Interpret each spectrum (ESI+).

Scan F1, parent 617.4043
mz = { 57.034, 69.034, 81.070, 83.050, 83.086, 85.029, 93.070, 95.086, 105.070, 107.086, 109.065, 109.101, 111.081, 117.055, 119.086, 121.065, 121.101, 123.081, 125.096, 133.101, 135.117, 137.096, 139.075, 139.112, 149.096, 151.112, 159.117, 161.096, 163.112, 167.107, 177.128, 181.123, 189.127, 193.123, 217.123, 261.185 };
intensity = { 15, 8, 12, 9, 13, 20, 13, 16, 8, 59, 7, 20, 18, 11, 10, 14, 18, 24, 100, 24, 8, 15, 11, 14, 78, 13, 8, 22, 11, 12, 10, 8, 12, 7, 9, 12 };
annotation = ["C3H5O+", "C4H5O+", "C6H9+", "C5H7O+", "C6H11+", "C4H5O2+", "C7H9+", "C7H11+", "C8H9+", "C8H11+", "C7H9O+", "C8H13+", "C7H11O+", "C5H9O3+", "C9H11+", "C8H9O+", "C9H13+", "C8H11O+", "C8H13O+", "C10H13+", "C10H15+", "C9H13O+", "C8H11O2+", "C9H15O+", "C10H13O+", "C10H15O+", "C12H15+", "C11H13O+", "C11H15O+", "C10H15O2+", "C12H17O+", "C11H17O2+", "C13H17O+", "C12H17O2+", "C14H17O2+", "C17H25O2+"]
Result: Best ion formula, uncertain: C36H57O8+. Retention 653 s.

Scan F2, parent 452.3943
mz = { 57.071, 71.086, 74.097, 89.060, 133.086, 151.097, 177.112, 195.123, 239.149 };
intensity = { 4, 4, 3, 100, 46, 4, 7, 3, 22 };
annotation = ["C4H9+", "", "", "", "", "C6H15O4+", "", "", "C10H23O6+"]
Result: Likely CCCCCCCCCCCCCCOCCOCCOCCOCCOCCO or a close isomer (C24H50O6, [M+NH4]+). Retention 652 s.
Possible structures for C24H50O6 [M+NH4]+ (probability): CCCCCCCCCCCCCCOCCOCCOCCOCCOCCO, p=0.74; not listed, p=0.26

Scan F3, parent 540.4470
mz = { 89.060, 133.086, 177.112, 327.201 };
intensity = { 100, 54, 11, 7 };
annotation = ["", "", "", "C14H31O8+"]
Result: [M+NH4]+ of C28H58O8; a weak lead is CCCCCCCCCCCCCCOCCOCCOCCOCCOCCOCCOCCO or something close to it. Class: Organooxygen compounds. Retention 652 s.
Possible structures for C28H58O8 [M+NH4]+ (probability): CCCCCCCCCCCCCCOCCOCCOCCOCCOCCOCCOCCO, p=0.60; not listed, p=0.40

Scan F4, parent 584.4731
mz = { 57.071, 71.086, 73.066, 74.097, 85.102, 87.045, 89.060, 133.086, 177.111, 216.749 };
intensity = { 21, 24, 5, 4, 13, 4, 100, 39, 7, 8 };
annotation = ["C4H9+", "C5H11+", "C4H9O+", "", "C6H13+", "C4H7O2+", "C4H9O2+", "C6H13O3+", "C8H17O4+", ""]
Result: [M+NH4]+ of C30H62O9; a weak lead is CCCCCCCCCCCCCCOCCOCCOCCOCCOCCOCCOCCOCCO or something close to it. Retention 656 s.
Possible structures for C30H62O9 [M+NH4]+ (probability): CCCCCCCCCCCCCCOCCOCCOCCOCCOCCOCCOCCOCCO, p=0.60; not listed, p=0.40

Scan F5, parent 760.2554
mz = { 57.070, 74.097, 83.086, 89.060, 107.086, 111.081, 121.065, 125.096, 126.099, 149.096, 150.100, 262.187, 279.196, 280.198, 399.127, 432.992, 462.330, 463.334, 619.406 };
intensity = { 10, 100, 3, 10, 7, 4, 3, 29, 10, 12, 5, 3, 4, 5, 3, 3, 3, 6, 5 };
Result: By mass alone: 149.096 C10H13O+, 125.096 C8H13O+, 107.086 C8H11+, 89.060 C4H9O2+. No confident formula. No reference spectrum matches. Retention 658 s.

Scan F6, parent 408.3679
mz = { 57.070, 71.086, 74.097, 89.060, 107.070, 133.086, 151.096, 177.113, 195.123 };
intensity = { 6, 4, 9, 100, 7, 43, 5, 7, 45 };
annotation = ["C4H9+", "C5H11+", "", "", "C4H11O3+", "", "C6H15O4+", "", "C8H19O5+"]
Result: [M+NH4]+ of C22H46O5; a weak lead is 2-[2-[2-(2-tetradecoxyethoxy)ethoxy]ethoxy]ethanol, CCCCCCCCCCCCCCOCCOCCOCCOCCO or something close to it. Class: Organooxygen compounds. Retention 653 s.
Possible structures for C22H46O5 [M+NH4]+ (probability): 2-[2-[2-(2-tetradecoxyethoxy)ethoxy]ethoxy]ethanol, CCCCCCCCCCCCCCOCCOCCOCCOCCO, p=0.64; not listed, p=0.36

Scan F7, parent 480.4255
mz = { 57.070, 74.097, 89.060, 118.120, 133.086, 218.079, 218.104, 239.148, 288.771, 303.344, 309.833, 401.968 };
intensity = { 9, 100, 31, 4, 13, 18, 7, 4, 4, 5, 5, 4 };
annotation = ["C4H9+", "", "", "", "", "", "", "", "", "", "", ""]
Result: Best ion formula, uncertain: C26H58NO6+. Class: Organooxygen compounds. Retention 654 s.

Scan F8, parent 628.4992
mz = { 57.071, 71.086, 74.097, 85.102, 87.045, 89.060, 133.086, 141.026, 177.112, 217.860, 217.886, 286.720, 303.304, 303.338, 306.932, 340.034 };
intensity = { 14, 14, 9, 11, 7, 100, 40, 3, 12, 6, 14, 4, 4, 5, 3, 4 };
annotation = ["C4H9+", "C5H11+", "", "C6H13+", "C4H7O2+", "C4H9O2+", "C6H13O3+", "", "C8H17O4+", "", "", "", "", "", "", ""]
Result: [M+NH4]+ of C32H66O10; a weak lead is CCCCCCCCCCCCCCOCCOCCOCCOCCOCCOCCOCCOCCOCCO or something close to it. Retention 656 s.
Possible structures for C32H66O10 [M+NH4]+ (probability): CCCCCCCCCCCCCCOCCOCCOCCOCCOCCOCCOCCOCCOCCO, p=0.50; not listed, p=0.50

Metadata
Acquired on: Q Exactive HF
Preparation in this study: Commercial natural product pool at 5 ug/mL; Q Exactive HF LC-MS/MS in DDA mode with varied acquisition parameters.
This injection: dose: 5 ug/mL; method: DDA, Top 7; material: commercial natural products pool
Dataset: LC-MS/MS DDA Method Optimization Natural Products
